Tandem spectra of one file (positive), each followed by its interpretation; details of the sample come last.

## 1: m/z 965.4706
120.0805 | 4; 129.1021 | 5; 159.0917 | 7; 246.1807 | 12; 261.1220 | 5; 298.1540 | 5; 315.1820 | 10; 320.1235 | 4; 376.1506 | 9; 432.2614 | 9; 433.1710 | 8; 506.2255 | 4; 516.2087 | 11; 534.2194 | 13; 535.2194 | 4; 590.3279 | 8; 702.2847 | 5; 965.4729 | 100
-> Low-mass fragments fit 159.0917 C10H11N2+. Often a marker: 159.0917 (tryptophan immonium); isomers are possible. Eluted at 3.9 min.

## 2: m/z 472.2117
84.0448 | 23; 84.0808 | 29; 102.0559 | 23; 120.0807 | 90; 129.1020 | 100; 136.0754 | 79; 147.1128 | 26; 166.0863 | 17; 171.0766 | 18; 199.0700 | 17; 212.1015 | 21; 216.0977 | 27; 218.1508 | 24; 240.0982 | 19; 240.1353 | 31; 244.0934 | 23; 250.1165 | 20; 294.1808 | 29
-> Formula candidates: C21H34N3O7S+ (88% of fragment height). Low-mass fragments fit 171.0766 C7H11N2O3+, 147.1128 C6H15N2O2+, 84.0808 C5H10N+, 84.0448 C4H6NO+. Often a marker: 84.0808 (lysine or pipecolate immonium), 84.0448 (glutamate or glutamine fragment); isomers are possible. Eluted at 2.7 min.

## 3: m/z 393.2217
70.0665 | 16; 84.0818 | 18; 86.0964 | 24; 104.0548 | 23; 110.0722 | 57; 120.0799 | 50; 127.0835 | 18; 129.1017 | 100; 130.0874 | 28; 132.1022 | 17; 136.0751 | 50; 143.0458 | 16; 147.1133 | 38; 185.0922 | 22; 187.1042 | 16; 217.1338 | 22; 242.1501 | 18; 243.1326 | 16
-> Ion formula probably C20H30N3O5+. The selected precursor is its M+1 isotope peak. Eluted at 2.9 min.

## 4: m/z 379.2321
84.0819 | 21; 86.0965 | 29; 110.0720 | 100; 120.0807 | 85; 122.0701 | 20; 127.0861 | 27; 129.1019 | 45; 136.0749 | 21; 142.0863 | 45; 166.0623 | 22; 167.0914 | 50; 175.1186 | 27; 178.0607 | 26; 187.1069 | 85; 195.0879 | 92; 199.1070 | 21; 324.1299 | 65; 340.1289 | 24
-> Low-mass fragments fit 142.0863 C7H12NO2+, 86.0965 C5H12N+. Often a marker: 86.0965 (leucine or isoleucine immonium); isomers are possible. Eluted at 2.9 min.

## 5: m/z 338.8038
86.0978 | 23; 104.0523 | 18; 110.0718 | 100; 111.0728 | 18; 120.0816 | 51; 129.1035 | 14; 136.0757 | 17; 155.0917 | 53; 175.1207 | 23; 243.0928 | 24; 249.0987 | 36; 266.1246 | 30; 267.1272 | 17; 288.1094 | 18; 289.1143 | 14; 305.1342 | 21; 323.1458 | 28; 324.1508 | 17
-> Unassigned. Eluted at 2.5 min.

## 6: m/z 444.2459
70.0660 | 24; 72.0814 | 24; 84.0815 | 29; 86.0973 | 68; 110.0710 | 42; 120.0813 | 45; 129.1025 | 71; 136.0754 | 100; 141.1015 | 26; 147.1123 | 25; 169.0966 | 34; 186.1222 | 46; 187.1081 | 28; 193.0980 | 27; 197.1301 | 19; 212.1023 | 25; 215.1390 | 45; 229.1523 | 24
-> Low-mass fragments fit 147.1123 C6H15N2O2+, 110.0710 C5H8N3+, 84.0815 C5H10N+, 72.0814 C4H10N+. Often a marker: 110.0710 (histidine immonium), 84.0815 (lysine or pipecolate immonium); isomers are possible. Eluted at 2.9 min.

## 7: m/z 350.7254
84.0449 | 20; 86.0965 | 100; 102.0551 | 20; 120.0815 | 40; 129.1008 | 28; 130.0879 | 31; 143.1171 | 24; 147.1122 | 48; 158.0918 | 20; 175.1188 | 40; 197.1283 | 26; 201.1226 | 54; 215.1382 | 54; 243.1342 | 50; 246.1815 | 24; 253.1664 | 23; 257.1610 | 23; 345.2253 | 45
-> Low-mass fragments fit 147.1122 C6H15N2O2+, 102.0551 C4H8NO2+, 86.0965 C5H12N+, 84.0449 C4H6NO+. Often a marker: 86.0965 (leucine or isoleucine immonium), 84.0449 (glutamate or glutamine fragment); isomers are possible. Eluted at 3.0 min.

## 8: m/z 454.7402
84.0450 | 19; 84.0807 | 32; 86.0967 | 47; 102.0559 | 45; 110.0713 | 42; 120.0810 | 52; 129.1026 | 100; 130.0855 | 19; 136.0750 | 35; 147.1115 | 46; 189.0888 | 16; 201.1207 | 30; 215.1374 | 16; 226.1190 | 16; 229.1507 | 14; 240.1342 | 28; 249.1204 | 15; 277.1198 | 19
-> Low-mass fragments fit 110.0713 C5H8N3+, 86.0967 C5H12N+, 84.0807 C5H10N+, 84.0450 C4H6NO+. Often a marker: 110.0713 (histidine immonium), 86.0967 (leucine or isoleucine immonium), 84.0807 (lysine or pipecolate immonium); isomers are possible. Eluted at 2.8 min.

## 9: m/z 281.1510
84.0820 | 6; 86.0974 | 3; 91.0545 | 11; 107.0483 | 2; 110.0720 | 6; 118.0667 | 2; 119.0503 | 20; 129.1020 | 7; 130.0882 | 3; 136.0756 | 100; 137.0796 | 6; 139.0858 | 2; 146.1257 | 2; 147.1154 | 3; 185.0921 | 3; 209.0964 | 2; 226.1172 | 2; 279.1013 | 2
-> Likely formula C14H20N2O4 ([M+H]+, ion C14H21N2O4+). Likely class: Carboxylic acids and derivatives. This scan alone may not settle the call. Eluted at 0.7 min.
Possible structures for C14H20N2O4 [M+H]+ (probability): Val-Tyr, CC(C)C(N)C(=O)NC(Cc1ccc(O)cc1)C(=O)O, p=0.30; CCCC(N)C(=O)NC(Cc1ccc(O)cc1)C(=O)O, p=0.04; none of these, p=0.66
Annotated peaks: 91.0545: C7H7+ loss of C7H14N2O4

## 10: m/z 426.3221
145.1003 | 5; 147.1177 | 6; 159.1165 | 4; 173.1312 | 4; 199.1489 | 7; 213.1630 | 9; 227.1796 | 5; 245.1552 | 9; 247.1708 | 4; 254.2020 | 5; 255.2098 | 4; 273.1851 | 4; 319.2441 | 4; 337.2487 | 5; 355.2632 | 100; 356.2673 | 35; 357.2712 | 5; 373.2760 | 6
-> [M+NH4]+ of C24H40O5; probably cholic acid, CC(CCC(=O)O)C1CCC2C3C(O)CC4CC(O)CCC4(C)C3CC(O)C12C or a near isomer. This scan alone may not settle the call. Eluted at 5.3 min.
Possible structures for C24H40O5 [M+NH4]+ (probability): cholic acid, CC(CCC(=O)O)C1CCC2C3C(O)CC4CC(O)CCC4(C)C3CC(O)C12C, p=0.33; Muricholic acid, CC(CCC(=O)O)C1CCC2C3C(O)C(O)C4CC(O)CCC4(C)C3CCC12C, p=0.14; 1,3,12-Trihydroxycholan-24-oic acid, CC(CCC(=O)O)C1CCC2C3CCC4CC(O)CC(O)C4(C)C3CC(O)C12C, p=0.04; avicholic acid, CC(CCC(=O)O)C1C(O)CC2C3C(O)CC4CC(O)CCC4(C)C3CCC21C, p=0.04; 6a,12a-Dihydroxylithocholic acid, CC(CCC(=O)O)C1CCC2C3CC(O)C4CC(O)CCC4(C)C3CC(O)C12C, p=0.03; none of these, p=0.42
Annotated peaks: 145.1003: C11H13+; 147.1177: C11H15+; 199.1489: C15H19+; 213.1630: C16H21+; 227.1796: C17H23+ loss of C7H21NO5; 355.2632: C24H35O2+ loss of H9NO3

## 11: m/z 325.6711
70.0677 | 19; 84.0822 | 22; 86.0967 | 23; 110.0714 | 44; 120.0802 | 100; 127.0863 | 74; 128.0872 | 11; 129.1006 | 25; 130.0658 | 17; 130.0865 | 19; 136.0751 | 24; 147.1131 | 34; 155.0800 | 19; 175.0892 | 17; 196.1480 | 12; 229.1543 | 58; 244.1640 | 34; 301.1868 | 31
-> Low-mass fragments fit 110.0714 C5H8N3+, 86.0967 C5H12N+. Often a marker: 110.0714 (histidine immonium), 86.0967 (leucine or isoleucine immonium); isomers are possible. Eluted at 2.7 min.

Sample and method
Sample origin: Mus musculus
Mass spectrometer: impact
Preparation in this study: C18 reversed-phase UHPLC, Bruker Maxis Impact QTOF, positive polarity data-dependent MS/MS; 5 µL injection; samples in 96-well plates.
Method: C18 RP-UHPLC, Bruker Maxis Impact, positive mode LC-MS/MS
